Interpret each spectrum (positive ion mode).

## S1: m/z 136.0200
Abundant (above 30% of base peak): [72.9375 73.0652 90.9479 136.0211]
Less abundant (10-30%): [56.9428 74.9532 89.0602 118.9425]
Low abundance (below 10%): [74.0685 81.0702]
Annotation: No confident formula. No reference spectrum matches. RT = 3.0 min

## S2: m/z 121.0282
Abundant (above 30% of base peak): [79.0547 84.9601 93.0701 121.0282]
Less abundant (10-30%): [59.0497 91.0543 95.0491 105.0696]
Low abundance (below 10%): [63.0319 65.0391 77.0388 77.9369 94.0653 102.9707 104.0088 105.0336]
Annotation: Tentative composition C7H5O2+. A better scan would help confirm this. Some main peaks are unassigned, so the spectrum may be mixed. RT = 3.0 min

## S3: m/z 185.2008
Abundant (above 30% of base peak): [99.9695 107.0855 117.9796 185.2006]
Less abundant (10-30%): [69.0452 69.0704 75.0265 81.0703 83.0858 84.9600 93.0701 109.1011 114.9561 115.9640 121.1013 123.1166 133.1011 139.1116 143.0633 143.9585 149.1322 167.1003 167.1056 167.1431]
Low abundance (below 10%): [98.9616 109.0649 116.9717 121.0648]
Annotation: Low-mass fragments fit 83.0858 C6H11+, 69.0704 C5H9+. No confident formula. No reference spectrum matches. RT = 3.0 min

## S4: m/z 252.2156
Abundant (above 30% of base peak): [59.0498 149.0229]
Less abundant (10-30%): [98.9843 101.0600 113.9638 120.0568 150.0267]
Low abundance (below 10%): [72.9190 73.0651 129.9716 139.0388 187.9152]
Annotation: No confident formula. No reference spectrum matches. RT = 3.0 min

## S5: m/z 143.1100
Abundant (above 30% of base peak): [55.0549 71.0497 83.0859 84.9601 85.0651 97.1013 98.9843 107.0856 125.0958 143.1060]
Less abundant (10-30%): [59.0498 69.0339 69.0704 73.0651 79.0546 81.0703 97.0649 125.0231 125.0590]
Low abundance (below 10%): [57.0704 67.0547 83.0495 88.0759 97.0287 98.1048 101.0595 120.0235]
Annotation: No confident formula. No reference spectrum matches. RT = 3.0 min

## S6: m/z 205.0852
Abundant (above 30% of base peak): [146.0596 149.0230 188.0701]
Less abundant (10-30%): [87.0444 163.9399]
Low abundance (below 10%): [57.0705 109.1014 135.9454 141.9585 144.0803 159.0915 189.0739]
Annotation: Tentative composition C12H13O3+. A better scan would help confirm this. Some main peaks are unassigned, so the spectrum may be mixed. RT = 3.0 min

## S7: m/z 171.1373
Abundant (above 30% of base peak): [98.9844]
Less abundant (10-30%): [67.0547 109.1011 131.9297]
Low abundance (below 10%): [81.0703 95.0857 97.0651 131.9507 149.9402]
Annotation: Ion C10H19O2+, likely [M+H]+ of C10H18O2; structure open. Some main peaks are unassigned, so the spectrum may be mixed. RT = 3.0 min

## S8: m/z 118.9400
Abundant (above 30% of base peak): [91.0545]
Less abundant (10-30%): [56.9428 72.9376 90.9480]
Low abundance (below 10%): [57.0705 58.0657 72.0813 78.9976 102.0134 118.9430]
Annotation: No confident formula. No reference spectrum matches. RT = 3.0 min

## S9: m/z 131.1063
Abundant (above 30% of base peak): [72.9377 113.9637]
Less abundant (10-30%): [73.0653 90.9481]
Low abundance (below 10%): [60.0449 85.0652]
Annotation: Ion C7H15O2+, likely [M+H]+ of C7H14O2; structure open. Some main peaks are unassigned, so the spectrum may be mixed. RT = 3.0 min

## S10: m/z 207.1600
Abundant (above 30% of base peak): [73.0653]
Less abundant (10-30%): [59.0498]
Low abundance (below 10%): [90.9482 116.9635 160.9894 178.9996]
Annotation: Low-mass fragments fit 73.0653 C4H9O+, 59.0498 C3H7O+. No confident formula. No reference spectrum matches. RT = 3.0 min

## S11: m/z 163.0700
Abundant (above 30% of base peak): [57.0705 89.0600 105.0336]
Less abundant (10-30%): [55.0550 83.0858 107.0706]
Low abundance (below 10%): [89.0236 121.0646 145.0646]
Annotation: Low-mass fragments fit 107.0706 C4H11O3+, 89.0600 C4H9O2+. Possible markers: 89.0600 (polyethylene glycol unit). No confident formula. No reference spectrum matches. RT = 3.0 min

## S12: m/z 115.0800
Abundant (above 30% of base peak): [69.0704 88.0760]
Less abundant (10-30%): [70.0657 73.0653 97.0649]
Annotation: No confident formula. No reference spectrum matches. RT = 3.0 min

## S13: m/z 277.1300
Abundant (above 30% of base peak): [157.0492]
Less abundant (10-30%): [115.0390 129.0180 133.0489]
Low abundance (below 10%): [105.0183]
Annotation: Low-mass fragments fit 115.0390 C5H7O3+, 105.0183 C3H5O4+. No confident formula. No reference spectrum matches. RT = 3.1 min

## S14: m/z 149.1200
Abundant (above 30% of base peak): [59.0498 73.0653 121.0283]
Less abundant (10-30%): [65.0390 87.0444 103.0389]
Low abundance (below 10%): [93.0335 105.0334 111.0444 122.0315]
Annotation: No confident formula. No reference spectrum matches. RT = 3.1 min

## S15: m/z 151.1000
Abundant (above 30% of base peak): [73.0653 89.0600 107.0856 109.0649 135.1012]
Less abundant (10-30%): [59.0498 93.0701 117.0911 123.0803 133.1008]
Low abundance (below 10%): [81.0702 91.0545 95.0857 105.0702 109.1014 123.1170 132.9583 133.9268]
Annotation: Low-mass fragments fit 123.0803 C8H11O+, 109.1014 C8H13+, 109.0649 C7H9O+, 107.0856 C8H11+, 105.0702 C8H9+, 95.0857 C7H11+, 93.0701 C7H9+, 81.0702 C6H9+. No confident formula. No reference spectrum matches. RT = 3.1 min

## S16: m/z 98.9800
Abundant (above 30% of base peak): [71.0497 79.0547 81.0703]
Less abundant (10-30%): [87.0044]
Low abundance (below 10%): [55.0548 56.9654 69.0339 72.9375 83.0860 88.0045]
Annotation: No confident formula. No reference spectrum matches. RT = 3.1 min

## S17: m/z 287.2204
Abundant (above 30% of base peak): [69.0704 [C5H9+] 111.1168 [C8H15+] 119.0853 [C9H11+]]
Less abundant (10-30%): [98.9843 107.0494 [C7H7O+] 135.0803 [C9H11O+]]
Low abundance (below 10%): [55.0548 [C4H7+] 55.9776 63.0003 64.9973 91.0543 [C7H7+] 95.0494 [C6H7O+] 113.9388 113.9638 125.0002 135.1655 160.9756 170.9140 181.9887]
Annotation: [M+H]+ of C16H30O4, probably 2,2,4-Trimethyl-1,3-pentadienol diisobutyrate, CC(C)C(=O)OCC(C)(C)C(OC(=O)C(C)C)C(C)C. RT = 3.1 min.
Structure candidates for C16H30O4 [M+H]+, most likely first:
- 2,2,4-Trimethyl-1,3-pentadienol diisobutyrate, CC(C)C(=O)OCC(C)(C)C(OC(=O)C(C)C)C(C)C: 0.79
- not listed: 0.21

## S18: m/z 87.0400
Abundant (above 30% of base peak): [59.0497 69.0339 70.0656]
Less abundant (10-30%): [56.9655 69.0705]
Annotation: No confident formula. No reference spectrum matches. RT = 3.1 min

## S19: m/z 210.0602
Abundant (above 30% of base peak): [129.0180 [C5H5O4+] 139.0022 149.0594]
Less abundant (10-30%): [59.0497 [C3H7O+] 105.0336 111.0077 [C5H3O3+] 157.0128 [C6H5O5+]]
Low abundance (below 10%): [81.0705 89.0597 [C4H9O2+] 93.0704 95.0856 123.1166 147.0284 [C5H7O5+] 148.8172]
Annotation: [M+NH4]+ of C6H8O7, probably Citric acid, O=C(O)CC(O)(CC(=O)O)C(=O)O. RT = 3.1 min.
Structure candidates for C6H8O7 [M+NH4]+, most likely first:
- Citric acid, O=C(O)CC(O)(CC(=O)O)C(=O)O: 0.83
- not listed: 0.17

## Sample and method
The study covers: Bacteria, Fungi
Mass spectrometer: Q Exactive Plus
Setting: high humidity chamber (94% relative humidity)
Material: building material coupon swab
Dataset: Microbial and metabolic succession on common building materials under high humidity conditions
